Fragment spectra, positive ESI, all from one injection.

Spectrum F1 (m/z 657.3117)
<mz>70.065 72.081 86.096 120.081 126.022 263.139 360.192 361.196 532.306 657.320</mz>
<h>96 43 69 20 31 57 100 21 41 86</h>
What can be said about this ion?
Low-mass fragments fit 120.081 C8H10N+, 86.096 C5H12N+, 72.081 C4H10N+, 70.065 C4H8N+. Commonly read as 120.081 (phenylalanine immonium), 86.096 (leucine or isoleucine immonium), 70.065 (proline immonium), though other structures fit. No formula scored well. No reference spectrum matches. Retention time: 3.0 min.

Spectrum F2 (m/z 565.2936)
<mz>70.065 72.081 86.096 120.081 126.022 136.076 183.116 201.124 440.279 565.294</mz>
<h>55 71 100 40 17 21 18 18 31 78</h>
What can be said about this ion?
Low-mass fragments fit 120.081 C8H10N+, 86.096 C5H12N+, 72.081 C4H10N+, 70.065 C4H8N+. Commonly read as 120.081 (phenylalanine immonium), 86.096 (leucine or isoleucine immonium), 70.065 (proline immonium), though other structures fit. No formula scored well. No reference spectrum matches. Retention time: 2.9 min.

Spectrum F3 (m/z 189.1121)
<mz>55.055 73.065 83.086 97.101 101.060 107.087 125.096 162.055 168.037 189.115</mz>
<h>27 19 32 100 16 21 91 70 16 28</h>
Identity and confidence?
Neutral losses: CH2O2 + H2O to 125.096. Low-mass fragments fit 97.101 C7H13+, 83.086 C6H11+, 55.055 C4H7+. No formula scored well. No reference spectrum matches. Retention time: 2.8 min.

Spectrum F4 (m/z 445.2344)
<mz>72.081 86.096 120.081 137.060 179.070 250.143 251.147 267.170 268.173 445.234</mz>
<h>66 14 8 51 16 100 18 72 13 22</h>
<assignment>"C4H10N+" "C5H12N+" "C8H10N+" "C8H9O2+" "C10H11O3+" "C14H20NO3+ (loss of C10H13NO3)" "" "C14H23N2O3+ (loss of C10H10O3)" "" "precursor"</assignment>
Identity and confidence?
Tentatively JBIR-94, COc1cc(CCC(=O)NCCCCNC(=O)CCc2ccc(O)c(OC)c2)ccc1O (C24H32N2O6, [M+H]+). Class: Phenols. Retention time: 2.9 min.
Candidates for C24H32N2O6 [M+H]+, with the chance of each: JBIR-94, COc1cc(CCC(=O)NCCCCNC(=O)CCc2ccc(O)c(OC)c2)ccc1O, p=69% | none of these, p=31%

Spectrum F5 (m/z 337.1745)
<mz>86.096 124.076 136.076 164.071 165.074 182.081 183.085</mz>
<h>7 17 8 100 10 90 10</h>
<assignment>"C5H12N+" "C7H10NO+" "C8H10NO+" "C9H10NO2+ (loss of C8H15NO3)" "" "C9H12NO3+ (loss of C8H13NO2)" ""</assignment>
What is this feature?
Ion C17H25N2O5+, likely [M+H]+ of C17H24N2O5; structure open. This scan alone may not settle the call. Retention time: 2.9 min.

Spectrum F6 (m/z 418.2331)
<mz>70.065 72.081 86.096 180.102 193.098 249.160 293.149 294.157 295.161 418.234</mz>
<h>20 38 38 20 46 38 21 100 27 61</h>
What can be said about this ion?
Low-mass fragments fit 86.096 C5H12N+, 72.081 C4H10N+, 70.065 C4H8N+. Commonly read as 86.096 (leucine or isoleucine immonium), 70.065 (proline immonium), though other structures fit. Ranked ion formulas (unconfirmed): C22H32N3O5+ (94% of fragment height). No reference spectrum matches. Retention time: 3.0 min.

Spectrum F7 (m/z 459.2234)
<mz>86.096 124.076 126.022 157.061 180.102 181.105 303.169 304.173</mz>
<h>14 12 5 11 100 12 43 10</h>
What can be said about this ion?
Low-mass fragments fit 86.096 C5H12N+. Ranked ion formulas (unconfirmed): C23H31N4O6+ (100% of fragment height). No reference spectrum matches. Retention time: 2.9 min.

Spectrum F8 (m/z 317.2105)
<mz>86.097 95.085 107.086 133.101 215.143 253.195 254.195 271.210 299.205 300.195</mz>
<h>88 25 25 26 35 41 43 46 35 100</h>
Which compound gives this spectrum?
Neutral losses: CH2O2 + H2O to 253.195. Low-mass fragments fit 133.101 C10H13+, 107.086 C8H11+, 95.085 C7H11+, 86.097 C5H12N+. Commonly read as 86.097 (leucine or isoleucine immonium), though other structures fit. No formula scored well. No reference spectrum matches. Retention time: 3.0 min.

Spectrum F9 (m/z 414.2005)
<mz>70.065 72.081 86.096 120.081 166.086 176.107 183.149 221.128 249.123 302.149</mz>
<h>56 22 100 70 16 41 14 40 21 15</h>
<assignment>"C4H8N+" "C4H10N+" "C5H12N+" "C8H10N+" "C9H12NO2+" "C11H14NO+" "C10H19N2O+" "C12H17N2O2+ (loss of C10H11NO3)" "C13H17N2O3+ (loss of C9H11NO2)" "C16H20N3O3+ (loss of C6H8O2)"</assignment>
What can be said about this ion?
Tentatively Phe-Thr-Phe, CC(O)C(NC(=O)C(N)Cc1ccccc1)C(=O)NC(Cc1ccccc1)C(=O)O or a related isomer (C22H27N3O5, [M+H]+). Retention time: 2.8 min.
Candidates for C22H27N3O5 [M+H]+, with the chance of each: Phe-Thr-Phe, CC(O)C(NC(=O)C(N)Cc1ccccc1)C(=O)NC(Cc1ccccc1)C(=O)O, p=11% | Thr-Phe-Phe, CC(O)C(N)C(=O)NC(Cc1ccccc1)C(=O)NC(Cc1ccccc1)C(=O)O, p=3% | none of these, p=86%

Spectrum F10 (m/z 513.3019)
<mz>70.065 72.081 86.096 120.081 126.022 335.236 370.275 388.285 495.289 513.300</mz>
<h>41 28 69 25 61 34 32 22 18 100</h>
<assignment>"C4H8N+" "C4H10N+" "C5H12N+" "C8H10N+" "C2H8NO3S+" "" "" "C24H38NO3+ (loss of C2H7NO3S)" "C26H43N2O5S+ (loss of H2O)" "precursor"</assignment>
Identity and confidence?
Tentative composition C26H45N2O6S+. Retention time: 2.8 min.

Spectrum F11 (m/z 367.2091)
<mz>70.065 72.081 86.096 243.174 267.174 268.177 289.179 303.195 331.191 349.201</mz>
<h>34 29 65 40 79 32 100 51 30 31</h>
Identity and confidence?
Neutral losses: CH2O2 + H2O to 303.195. Low-mass fragments fit 86.096 C5H12N+, 72.081 C4H10N+, 70.065 C4H8N+. Commonly read as 86.096 (leucine or isoleucine immonium), 70.065 (proline immonium), though other structures fit. No formula scored well. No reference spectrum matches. Retention time: 2.8 min.

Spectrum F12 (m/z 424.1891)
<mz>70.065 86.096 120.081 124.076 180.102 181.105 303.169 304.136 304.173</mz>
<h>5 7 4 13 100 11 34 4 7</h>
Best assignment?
Low-mass fragments fit 86.096 C5H12N+, 70.065 C4H8N+. Ranked ion formulas (unconfirmed): C20H30N3O5S+ (100% of fragment height). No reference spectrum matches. Retention time: 2.8 min.

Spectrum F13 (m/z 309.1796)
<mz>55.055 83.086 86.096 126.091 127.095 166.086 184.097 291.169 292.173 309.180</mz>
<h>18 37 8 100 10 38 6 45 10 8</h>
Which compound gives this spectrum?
Tentative composition C19H26NaO2+. Another ion of the same compound would help confirm this. Much of the strong signal is not assigned to this ion. Retention time: 2.8 min.

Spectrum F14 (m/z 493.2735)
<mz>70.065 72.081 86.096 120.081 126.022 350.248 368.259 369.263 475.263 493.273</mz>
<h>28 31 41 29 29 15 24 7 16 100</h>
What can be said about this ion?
Neutral losses: H2O to 475.263. Ranked ion formulas (unconfirmed): C26H41N2O5S+ (100% of fragment height). Top candidate: [M+H]+ of C26H40N2O5S. Assuming C26H41N2O5S+: fragment formulas: 475.263 C26H39N2O4S+, 368.259 C24H34NO2+, 350.248 C24H32NO+, 126.022 C2H8NO3S+, 120.081 C8H10N+, 86.096 C5H12N+, 72.081 C4H10N+, 70.065 C4H8N+. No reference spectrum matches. Retention time: 2.9 min.

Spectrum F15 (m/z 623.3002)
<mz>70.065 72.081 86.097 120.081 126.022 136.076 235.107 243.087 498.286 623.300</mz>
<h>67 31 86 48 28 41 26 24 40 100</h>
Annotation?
Low-mass fragments fit 120.081 C8H10N+, 86.097 C5H12N+, 72.081 C4H10N+, 70.065 C4H8N+. Commonly read as 120.081 (phenylalanine immonium), 86.097 (leucine or isoleucine immonium), 70.065 (proline immonium), though other structures fit. No formula scored well. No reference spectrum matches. Retention time: 2.8 min.

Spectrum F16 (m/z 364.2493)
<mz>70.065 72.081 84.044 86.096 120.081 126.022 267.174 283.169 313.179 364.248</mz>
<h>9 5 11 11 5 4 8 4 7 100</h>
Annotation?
Low-mass fragments fit 120.081 C8H10N+, 86.096 C5H12N+, 84.044 C4H6NO+, 72.081 C4H10N+, 70.065 C4H8N+. Commonly read as 120.081 (phenylalanine immonium), 86.096 (leucine or isoleucine immonium), 84.044 (glutamate or glutamine fragment), though other structures fit. Ranked ion formulas (unconfirmed): C21H34NO4+ (69% of fragment height). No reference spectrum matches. Retention time: 2.9 min.

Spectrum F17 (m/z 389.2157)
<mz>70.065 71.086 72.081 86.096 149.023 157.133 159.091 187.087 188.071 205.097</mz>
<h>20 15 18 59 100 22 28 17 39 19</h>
<assignment>"C4H8N+" "C5H11+" "C4H10N+" "C5H12N+" "C8H5O3+" "C8H17N2O+" "C10H11N2+" "C11H11N2O+" "C11H10NO2+" "C11H13N2O2+ (loss of C9H16N2O2)"</assignment>
What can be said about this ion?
Tentatively CCC(C)C(NC(=O)C(Cc1c[nH]c2ccccc12)NC(=O)C(C)N)C(=O)O or a related isomer (C20H28N4O4, [M+H]+). This scan alone may not settle the call. Retention time: 2.8 min.

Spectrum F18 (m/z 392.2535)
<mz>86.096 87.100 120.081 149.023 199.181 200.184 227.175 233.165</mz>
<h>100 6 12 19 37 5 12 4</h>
<assignment>"C5H12N+" "" "C8H10N+" "C8H5O3+" "C11H23N2O+ (loss of C10H11NO3)" "" "C12H23N2O2+ (loss of C9H11NO2)" "C14H21N2O+ (loss of C7H13NO3)"</assignment>
What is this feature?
Tentatively Leu-Leu-Phe, CC(C)CC(N)C(=O)NC(CC(C)C)C(=O)NC(Cc1ccccc1)C(=O)O or a related isomer (C21H33N3O4, [M+H]+). Class: Polypeptides. Retention time: 2.8 min.
Candidates for C21H33N3O4 [M+H]+, with the chance of each: Leu-Leu-Phe, CC(C)CC(N)C(=O)NC(CC(C)C)C(=O)NC(Cc1ccccc1)C(=O)O, p=23% | Leu-Ile-Phe, CCC(C)C(NC(=O)C(N)CC(C)C)C(=O)NC(Cc1ccccc1)C(=O)O, p=10% | Ile-Leu-Phe, CCC(C)C(N)C(=O)NC(CC(C)C)C(=O)NC(Cc1ccccc1)C(=O)O, p=6% | Ile-Ile-Phe, CCC(C)C(N)C(=O)NC(C(=O)NC(Cc1ccccc1)C(=O)O)C(C)CC, p=6% | none of these, p=55%

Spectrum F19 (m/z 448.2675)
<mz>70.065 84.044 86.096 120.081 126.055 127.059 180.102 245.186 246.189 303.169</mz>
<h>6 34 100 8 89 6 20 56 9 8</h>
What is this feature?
Low-mass fragments fit 120.081 C8H10N+, 86.096 C5H12N+, 84.044 C4H6NO+, 70.065 C4H8N+. Commonly read as 86.096 (leucine or isoleucine immonium), 84.044 (glutamate or glutamine fragment), though other structures fit. No formula scored well. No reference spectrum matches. Retention time: 2.9 min.

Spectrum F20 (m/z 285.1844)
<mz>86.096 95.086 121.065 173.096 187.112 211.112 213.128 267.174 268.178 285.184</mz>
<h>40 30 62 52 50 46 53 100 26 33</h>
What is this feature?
Neutral losses: H2O to 267.174. Low-mass fragments fit 95.086 C7H11+, 86.096 C5H12N+. Commonly read as 86.096 (leucine or isoleucine immonium), though other structures fit. No formula scored well. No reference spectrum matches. Retention time: 2.9 min.

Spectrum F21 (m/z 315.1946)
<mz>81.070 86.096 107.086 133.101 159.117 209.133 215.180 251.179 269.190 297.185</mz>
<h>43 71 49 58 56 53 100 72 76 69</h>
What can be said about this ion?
Neutral losses: H2O to 297.185, CH2O2 to 269.190, CH2O2 + H2O to 251.179. Low-mass fragments fit 159.117 C12H15+, 133.101 C10H13+, 107.086 C8H11+, 86.096 C5H12N+, 81.070 C6H9+. Commonly read as 86.096 (leucine or isoleucine immonium), though other structures fit. No formula scored well. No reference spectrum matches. Retention time: 3.0 min.

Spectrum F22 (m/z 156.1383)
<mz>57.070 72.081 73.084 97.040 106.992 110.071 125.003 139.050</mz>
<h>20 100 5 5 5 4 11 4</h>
<assignment>"C4H9+ (loss of C5H9NO)" "C4H10N+ (loss of C5H8O)" "" "" "" "" "" ""</assignment>
Best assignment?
Ion C9H18NO+, likely [M+H]+ of C9H17NO; structure open. Retention time: 2.9 min.

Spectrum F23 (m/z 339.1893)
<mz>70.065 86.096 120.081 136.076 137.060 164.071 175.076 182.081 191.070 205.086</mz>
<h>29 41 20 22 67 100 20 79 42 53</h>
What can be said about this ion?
Low-mass fragments fit 120.081 C8H10N+, 86.096 C5H12N+, 70.065 C4H8N+. Commonly read as 120.081 (phenylalanine immonium), 86.096 (leucine or isoleucine immonium), 70.065 (proline immonium), though other structures fit. Ranked ion formulas (unconfirmed): C17H27N2O5+ (89% of fragment height). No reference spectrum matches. Retention time: 3.0 min.

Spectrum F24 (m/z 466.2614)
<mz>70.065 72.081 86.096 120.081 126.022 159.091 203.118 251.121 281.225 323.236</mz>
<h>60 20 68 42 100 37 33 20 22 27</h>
<assignment>"C4H8N+" "C4H10N+" "C5H12N+" "C8H10N+" "C2H8NO3S+" "" "" "" "C21H29+ (loss of C4H11NO5S)" "C23H31O+ (loss of C2H9NO4S)"</assignment>
What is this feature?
Ion formula C25H40NO5S+; adduct and structure open. This scan alone may not settle the call. Retention time: 2.9 min.

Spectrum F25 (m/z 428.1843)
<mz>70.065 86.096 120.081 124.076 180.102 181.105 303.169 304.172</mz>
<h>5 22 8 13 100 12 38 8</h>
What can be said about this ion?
Low-mass fragments fit 120.081 C8H10N+, 86.096 C5H12N+, 70.065 C4H8N+. Commonly read as 86.096 (leucine or isoleucine immonium), though other structures fit. Ranked ion formulas (unconfirmed): C19H30N3O6S+ (100% of fragment height). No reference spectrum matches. Retention time: 2.8 min.

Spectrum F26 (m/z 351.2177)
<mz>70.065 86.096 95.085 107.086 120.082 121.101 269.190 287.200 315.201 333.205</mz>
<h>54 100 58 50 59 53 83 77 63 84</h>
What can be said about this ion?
Low-mass fragments fit 121.101 C9H13+, 107.086 C8H11+, 95.085 C7H11+, 86.096 C5H12N+, 70.065 C4H8N+. Commonly read as 86.096 (leucine or isoleucine immonium), 70.065 (proline immonium), though other structures fit. No formula scored well. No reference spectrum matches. Retention time: 3.0 min.

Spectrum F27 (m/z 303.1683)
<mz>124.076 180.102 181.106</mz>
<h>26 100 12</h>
<assignment>"C7H10NO+ (loss of C10H13NO2)" "C10H14NO2+ (loss of C7H9NO)" ""</assignment>
What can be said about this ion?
Tentative composition C17H23N2O3+. Retention time: 3.0 min.

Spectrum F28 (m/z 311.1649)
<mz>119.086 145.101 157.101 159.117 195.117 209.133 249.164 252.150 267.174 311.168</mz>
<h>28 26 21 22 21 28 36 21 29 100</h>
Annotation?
Neutral losses: CO2 to 267.174. Low-mass fragments fit 159.117 C12H15+, 157.101 C12H13+, 145.101 C11H13+, 119.086 C9H11+. No formula scored well. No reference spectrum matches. Retention time: 3.0 min.

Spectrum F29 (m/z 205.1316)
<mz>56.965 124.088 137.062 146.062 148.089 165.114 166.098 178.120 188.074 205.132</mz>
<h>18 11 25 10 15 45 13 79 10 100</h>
<assignment>"" "" "" "" "" "" "" "C9H17NNaO+ (loss of HCN)" "" "precursor"</assignment>
What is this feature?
Tentative composition C10H18N2NaO+. This scan alone may not settle the call. Retention time: 2.9 min.

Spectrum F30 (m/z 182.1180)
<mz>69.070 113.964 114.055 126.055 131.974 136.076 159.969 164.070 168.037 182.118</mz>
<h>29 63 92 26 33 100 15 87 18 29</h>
<assignment>"C5H9+ (loss of C5H7NO2)" "" "C5H8NO2+ (loss of C5H8)" "C6H8NO2+ (loss of C4H8)" "" "C8H10NO+ (loss of C2H6O)" "" "" "" "precursor"</assignment>
What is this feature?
Ion C10H16NO2+, likely [M+H]+ of C10H15NO2; structure open. Retention time: 2.8 min.

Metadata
Organism: Mus musculus
MS platform: Q-Exactive
Preparation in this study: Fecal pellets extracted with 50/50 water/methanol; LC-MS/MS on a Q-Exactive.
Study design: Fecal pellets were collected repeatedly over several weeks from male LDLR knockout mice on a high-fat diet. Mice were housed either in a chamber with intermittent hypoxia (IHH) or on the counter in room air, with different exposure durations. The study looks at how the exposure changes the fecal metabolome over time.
Run details: time: collection 11; extract: 50/50 water/methanol; setting: In chamber; cage: 1; genotype: LDLR knockout; latitude and longitude as deposited: 32.84 N, 117.26 W; dose: 8 weeks; material: feces; medium: high-fat diet; treatment: intermittent hypoxia (IHH)
Study: Mouse Fecal Metabolites
MassIVE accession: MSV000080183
